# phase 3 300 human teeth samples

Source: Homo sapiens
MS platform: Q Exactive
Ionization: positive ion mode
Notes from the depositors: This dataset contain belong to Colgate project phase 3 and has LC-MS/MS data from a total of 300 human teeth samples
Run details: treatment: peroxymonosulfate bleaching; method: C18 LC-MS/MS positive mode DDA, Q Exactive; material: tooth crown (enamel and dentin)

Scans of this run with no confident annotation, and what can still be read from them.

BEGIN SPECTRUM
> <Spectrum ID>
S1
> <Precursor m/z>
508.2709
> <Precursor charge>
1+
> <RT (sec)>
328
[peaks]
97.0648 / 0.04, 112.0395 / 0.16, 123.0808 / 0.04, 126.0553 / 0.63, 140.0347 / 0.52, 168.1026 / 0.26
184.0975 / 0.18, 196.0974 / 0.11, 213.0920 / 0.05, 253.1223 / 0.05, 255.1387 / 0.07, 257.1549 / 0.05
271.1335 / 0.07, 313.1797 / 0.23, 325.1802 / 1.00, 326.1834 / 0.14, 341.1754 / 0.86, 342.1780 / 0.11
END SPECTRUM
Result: Best ion formula, uncertain: C30H38NO6+. Another ion of the same compound would help confirm this.
Fragment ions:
- 341.1754 C21H25O4+ (loss of C9H13NO2)
- 325.1802 C21H25O3+ (loss of C9H13NO3)
- 313.1797 C20H25O3+ (loss of C10H13NO3)
- 271.1335 C17H19O3+
- 257.1549 C17H21O2+
- 255.1387 C17H19O2+
- 253.1223 C17H17O2+
- 213.0920 C14H13O2+
- 196.0974 C10H14NO3+
- 184.0975 C9H14NO3+
- 168.1026 C9H14NO2+
- 140.0347 C6H6NO3+
- 126.0553 C6H8NO2+
- 112.0395 C5H6NO2+

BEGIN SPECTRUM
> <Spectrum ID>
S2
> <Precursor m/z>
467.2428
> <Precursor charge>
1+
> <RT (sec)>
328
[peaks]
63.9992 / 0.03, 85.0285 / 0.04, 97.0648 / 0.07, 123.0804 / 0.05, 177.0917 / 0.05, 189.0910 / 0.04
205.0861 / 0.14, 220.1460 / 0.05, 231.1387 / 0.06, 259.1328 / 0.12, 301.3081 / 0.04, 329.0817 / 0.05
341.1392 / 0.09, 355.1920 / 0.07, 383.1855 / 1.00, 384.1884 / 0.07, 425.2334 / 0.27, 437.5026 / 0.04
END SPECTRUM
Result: Best ion formula, uncertain: C28H35O6+.
Fragment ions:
- 425.2334 C26H33O5+ (loss of C2H2O)
- 383.1855 C23H27O5+ (loss of C5H8O)
- 355.1920 C22H27O4+ (loss of C6H8O2)
- 341.1392 C20H21O5+ (loss of C8H14O)
- 259.1328 C16H19O3+
- 231.1387 C15H19O2+
- 205.0861 C12H13O3+
- 189.0910 C12H13O2+
- 177.0917 C11H13O2+
- 123.0804 C8H11O+
- 97.0648 C6H9O+
- 85.0285 C4H5O2+

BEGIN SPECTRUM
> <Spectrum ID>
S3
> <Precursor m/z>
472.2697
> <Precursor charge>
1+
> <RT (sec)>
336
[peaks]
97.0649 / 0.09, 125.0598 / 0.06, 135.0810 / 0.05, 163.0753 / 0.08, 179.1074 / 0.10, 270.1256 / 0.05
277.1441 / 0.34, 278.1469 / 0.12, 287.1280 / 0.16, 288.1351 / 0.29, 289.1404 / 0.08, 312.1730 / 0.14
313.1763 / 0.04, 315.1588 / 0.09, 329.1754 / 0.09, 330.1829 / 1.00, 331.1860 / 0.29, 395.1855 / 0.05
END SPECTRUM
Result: Best ion formula, uncertain: C27H38NO6+.
Fragment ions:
- 395.1855 C24H27O5+ (loss of C3H11NO)
- 330.1829 C20H26O4+•
- 329.1754 C20H25O4+ (loss of C7H13NO2)
- 312.1730 C20H24O3+•
- 287.1280 C17H19O4+ (loss of C10H19NO2)
- 277.1441 C16H21O4+ (loss of C11H17NO2)
- 179.1074 C11H15O2+
- 163.0753 C10H11O2+
- 135.0810 C9H11O+
- 125.0598 C7H9O2+
- 97.0649 C6H9O+

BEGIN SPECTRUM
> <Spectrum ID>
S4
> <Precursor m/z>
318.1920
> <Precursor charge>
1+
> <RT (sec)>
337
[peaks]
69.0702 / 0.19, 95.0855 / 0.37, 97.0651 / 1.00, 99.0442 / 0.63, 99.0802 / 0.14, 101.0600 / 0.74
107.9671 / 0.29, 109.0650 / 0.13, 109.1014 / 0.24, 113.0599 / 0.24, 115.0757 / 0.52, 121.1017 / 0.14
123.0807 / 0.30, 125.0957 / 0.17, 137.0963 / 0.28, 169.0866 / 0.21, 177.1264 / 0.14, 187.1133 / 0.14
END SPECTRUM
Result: Ion C15H28NO6+, likely [M+NH4]+ of C15H24O6; structure open.
Fragment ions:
- 169.0866 C9H13O3+ (loss of C6H15NO3)
- 137.0963 C9H13O+ (loss of C6H15NO5)
- 125.0957 C8H13O+ (loss of C7H15NO5)
- 123.0807 C8H11O+ (loss of C7H17NO5)
- 121.1017 C9H13+ (loss of C6H15NO6)
- 115.0757 C6H11O2+
- 113.0599 C6H9O2+
- 109.1014 C8H13+
- 109.0650 C7H9O+
- 101.0600 C5H9O2+
- 99.0802 C6H11O+
- 99.0442 C5H7O2+
- 97.0651 C6H9O+
- 95.0855 C7H11+
- 69.0702 C5H9+
Possible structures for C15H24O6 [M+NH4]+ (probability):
- CC=COC1C(C2COC(C)(C)O2)OC2OC(C)(C)OC21 (0.11)
- none of these (0.89)

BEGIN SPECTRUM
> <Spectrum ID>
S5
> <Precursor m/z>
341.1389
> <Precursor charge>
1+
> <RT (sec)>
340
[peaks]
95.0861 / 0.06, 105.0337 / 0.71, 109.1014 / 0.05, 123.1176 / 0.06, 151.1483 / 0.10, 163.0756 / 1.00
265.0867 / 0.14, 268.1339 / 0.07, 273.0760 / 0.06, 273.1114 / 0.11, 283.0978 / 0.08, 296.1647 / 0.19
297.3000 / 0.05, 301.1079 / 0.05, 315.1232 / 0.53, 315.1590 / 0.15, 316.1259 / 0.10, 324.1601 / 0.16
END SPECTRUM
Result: Best ion formula, uncertain: C20H21O5+.
Fragment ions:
- 315.1232 C18H19O5+ (loss of C2H2)
- 301.1079 C17H17O5+ (loss of C3H4)
- 283.0978 C17H15O4+ (loss of C3H6O)
- 273.0760 C15H13O5+ (loss of C5H8)
- 265.0867 C17H13O3+ (loss of C3H8O2)
- 163.0756 C10H11O2+ (loss of C10H10O3)
- 123.1176 C9H15+
- 109.1014 C8H13+
- 105.0337 C7H5O+
- 95.0861 C7H11+

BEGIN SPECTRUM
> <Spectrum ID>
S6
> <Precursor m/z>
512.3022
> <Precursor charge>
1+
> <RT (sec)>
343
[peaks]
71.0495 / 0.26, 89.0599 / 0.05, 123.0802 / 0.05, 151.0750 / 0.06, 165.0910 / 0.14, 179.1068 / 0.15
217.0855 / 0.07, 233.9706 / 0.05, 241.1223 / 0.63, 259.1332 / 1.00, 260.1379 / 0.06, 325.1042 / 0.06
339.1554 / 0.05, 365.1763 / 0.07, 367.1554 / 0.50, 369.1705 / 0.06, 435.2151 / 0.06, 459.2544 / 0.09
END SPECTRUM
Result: Best ion formula, uncertain: C30H42NO6+.
Fragment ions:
- 459.2544 C30H35O4+ (loss of 2 H2O + NH3)
- 369.1705 C22H25O5+ (loss of C8H17NO)
- 367.1554 C22H23O5+ (loss of C8H19NO)
- 365.1763 C23H25O4+ (loss of C7H17NO2)
- 259.1332 C16H19O3+
- 241.1223 C16H17O2+
- 217.0855 C13H13O3+
- 179.1068 C11H15O2+
- 165.0910 C10H13O2+
- 151.0750 C9H11O2+
- 123.0802 C8H11O+
- 71.0495 C4H7O+

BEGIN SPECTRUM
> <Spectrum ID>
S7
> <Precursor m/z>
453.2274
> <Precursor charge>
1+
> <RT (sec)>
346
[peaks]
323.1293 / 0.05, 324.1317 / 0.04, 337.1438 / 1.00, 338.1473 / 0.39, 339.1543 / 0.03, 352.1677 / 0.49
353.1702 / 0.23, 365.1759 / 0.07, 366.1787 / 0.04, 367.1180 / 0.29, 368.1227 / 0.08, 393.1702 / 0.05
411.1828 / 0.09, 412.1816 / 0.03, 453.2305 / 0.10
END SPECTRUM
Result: Ion C27H33O6+, likely [M+H]+ of C27H32O6; structure open.
Fragment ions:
- 453.2305 precursor
- 393.1702 C24H25O5+ (loss of C3H8O)
- 367.1180 C21H19O6+ (loss of C6H14)
- 365.1759 C23H25O4+ (loss of C4H8O2)
- 352.1677 C22H24O4+•
- 337.1438 C21H21O4+ (loss of C6H12O2)
- 323.1293 C20H19O4+ (loss of C7H14O2)

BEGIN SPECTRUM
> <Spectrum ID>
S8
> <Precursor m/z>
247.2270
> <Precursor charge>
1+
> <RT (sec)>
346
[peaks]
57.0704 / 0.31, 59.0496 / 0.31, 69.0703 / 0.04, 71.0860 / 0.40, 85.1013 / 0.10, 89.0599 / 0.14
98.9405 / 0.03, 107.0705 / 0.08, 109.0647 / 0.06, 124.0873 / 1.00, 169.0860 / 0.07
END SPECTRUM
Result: The ion is C14H31O3+.
Fragment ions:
- 107.0705 C4H11O3+ (loss of C10H20)
- 85.1013 C6H13+ (loss of C8H18O3)
- 71.0860 C5H11+ (loss of C9H20O3)
- 59.0496 C3H7O+ (loss of C11H24O2)
- 57.0704 C4H9+ (loss of C10H22O3)

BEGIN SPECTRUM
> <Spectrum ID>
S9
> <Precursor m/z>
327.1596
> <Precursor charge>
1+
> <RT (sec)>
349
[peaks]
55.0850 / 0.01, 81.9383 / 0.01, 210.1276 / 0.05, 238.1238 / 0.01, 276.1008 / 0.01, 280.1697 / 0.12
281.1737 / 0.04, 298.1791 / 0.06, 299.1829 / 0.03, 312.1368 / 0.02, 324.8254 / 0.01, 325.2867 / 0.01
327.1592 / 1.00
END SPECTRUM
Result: Best ion formula, uncertain: C20H23O4+. This scan alone may not settle the call.

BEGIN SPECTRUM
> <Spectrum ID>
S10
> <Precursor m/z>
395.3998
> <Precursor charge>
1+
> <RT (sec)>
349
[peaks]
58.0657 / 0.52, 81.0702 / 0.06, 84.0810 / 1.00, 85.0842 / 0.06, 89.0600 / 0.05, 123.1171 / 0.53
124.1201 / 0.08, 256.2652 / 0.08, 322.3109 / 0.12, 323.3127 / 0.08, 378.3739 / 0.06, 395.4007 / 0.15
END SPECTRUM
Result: Likely N-(2,2,6,6-tetramethylpiperidin-4-yl)hexadecanamide, CCCCCCCCCCCCCCCC(=O)NC1CC(C)(C)NC(C)(C)C1 or a close isomer (C25H50N2O, [M+H]+).
Fragment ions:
- 395.4007 precursor
- 378.3739 C25H48NO+ (loss of NH3)
- 322.3109 C21H40NO+ (loss of C4H11N)
- 123.1171 C9H15+
- 84.0810 C5H10N+
- 81.0702 C6H9+
- 58.0657 C3H8N+
Possible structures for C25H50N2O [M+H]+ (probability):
- N-(2,2,6,6-tetramethylpiperidin-4-yl)hexadecanamide, CCCCCCCCCCCCCCCC(=O)NC1CC(C)(C)NC(C)(C)C1 (0.70)
- none of these (0.30)

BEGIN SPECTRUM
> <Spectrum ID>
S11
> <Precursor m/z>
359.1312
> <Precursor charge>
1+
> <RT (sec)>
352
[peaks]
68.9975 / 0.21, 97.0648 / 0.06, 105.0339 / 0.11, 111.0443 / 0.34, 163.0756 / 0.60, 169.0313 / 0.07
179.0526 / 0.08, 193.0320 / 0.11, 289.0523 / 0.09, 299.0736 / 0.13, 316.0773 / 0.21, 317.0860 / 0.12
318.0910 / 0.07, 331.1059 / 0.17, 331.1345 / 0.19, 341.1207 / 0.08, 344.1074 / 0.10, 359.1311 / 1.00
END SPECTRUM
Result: Best ion formula, uncertain: C20H23O4S+.
Fragment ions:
- 359.1311 precursor
- 341.1207 C20H21O3S+ (loss of H2O)
- 316.0773 C17H16O4S+•
- 299.0736 C17H15O3S+ (loss of C3H8O)
- 193.0320 C10H9O2S+ (loss of C10H14O2)
- 179.0526 C10H11OS+ (loss of C10H12O3)
- 169.0313 C8H9O2S+ (loss of C12H14O2)
- 163.0756 C10H11O2+ (loss of C10H12O2S)
- 111.0443 C6H7O2+
- 105.0339 C7H5O+
- 97.0648 C6H9O+
- 68.9975 C3HO2+

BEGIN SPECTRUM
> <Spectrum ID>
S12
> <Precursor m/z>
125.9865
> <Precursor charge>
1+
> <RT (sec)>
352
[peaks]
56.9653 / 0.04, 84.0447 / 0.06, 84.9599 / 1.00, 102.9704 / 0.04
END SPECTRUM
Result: Reads as calcium adduct ion (CaC3H4NO2+).

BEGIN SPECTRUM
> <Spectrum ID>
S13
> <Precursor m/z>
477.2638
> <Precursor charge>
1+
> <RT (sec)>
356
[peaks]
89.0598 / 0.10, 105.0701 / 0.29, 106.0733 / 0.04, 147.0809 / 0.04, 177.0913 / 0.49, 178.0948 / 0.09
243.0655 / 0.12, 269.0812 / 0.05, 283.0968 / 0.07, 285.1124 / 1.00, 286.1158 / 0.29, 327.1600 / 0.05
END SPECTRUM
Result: Best ion formula, uncertain: C30H37O5+.
Fragment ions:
- 327.1600 C20H23O4+ (loss of C10H14O)
- 285.1124 C17H17O4+ (loss of C13H20O)
- 283.0968 C17H15O4+ (loss of C13H22O)
- 269.0812 C16H13O4+
- 243.0655 C14H11O4+
- 177.0913 C11H13O2+
- 105.0701 C8H9+

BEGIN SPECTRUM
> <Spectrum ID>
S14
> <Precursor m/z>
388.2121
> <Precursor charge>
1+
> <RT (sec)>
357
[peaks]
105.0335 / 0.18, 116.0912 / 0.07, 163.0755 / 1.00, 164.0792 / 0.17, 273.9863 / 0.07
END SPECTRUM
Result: Best ion formula, uncertain: C22H30NO5+.
Fragment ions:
- 163.0755 C10H11O2+
- 105.0335 C7H5O+

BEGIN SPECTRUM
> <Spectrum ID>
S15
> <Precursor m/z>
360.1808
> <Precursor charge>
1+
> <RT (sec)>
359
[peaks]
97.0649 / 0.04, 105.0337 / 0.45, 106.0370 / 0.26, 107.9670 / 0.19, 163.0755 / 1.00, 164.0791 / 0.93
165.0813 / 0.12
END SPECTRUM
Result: Likely Di(propylene glycol) dibenzoate, CC(COCC(C)OC(=O)c1ccccc1)OC(=O)c1ccccc1 or a close isomer (C20H22O5, [M+NH4]+). Some main peaks are unassigned, so the spectrum may be mixed.
